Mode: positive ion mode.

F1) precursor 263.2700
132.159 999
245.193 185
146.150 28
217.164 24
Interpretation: Ion formula probably C14H35N2O2+. This scan alone may not settle the call. Some main peaks are unassigned, so the spectrum may be mixed. RT = 912 s

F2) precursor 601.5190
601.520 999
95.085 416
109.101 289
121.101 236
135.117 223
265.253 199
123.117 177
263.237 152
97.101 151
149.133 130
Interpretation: Ion C39H69O4+, likely [M+H-H2O]+ of C39H70O5; structure open. (p = 0.84). RT = 921 s.
Assigned peaks: 95.085 C7H11+; 97.101 C7H13+; 109.101 C8H13+; 121.101 C9H13+; 123.117 C9H15+; 135.117 C10H15+; 149.133 C11H17+; 263.237 C18H31O+; 265.253 C18H33O+; 601.520 precursor

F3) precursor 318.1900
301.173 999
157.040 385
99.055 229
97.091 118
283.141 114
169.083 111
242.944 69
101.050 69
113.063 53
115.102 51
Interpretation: Composition C15H28NO6+; not identified further. This scan alone may not settle the call. Some main peaks are unassigned, so the spectrum may be mixed. RT = 923 s

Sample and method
MS platform: LTQ Velos ETD
Method: LC-MS/MS lipidomics positive mode
Run type: pooled QC
Title: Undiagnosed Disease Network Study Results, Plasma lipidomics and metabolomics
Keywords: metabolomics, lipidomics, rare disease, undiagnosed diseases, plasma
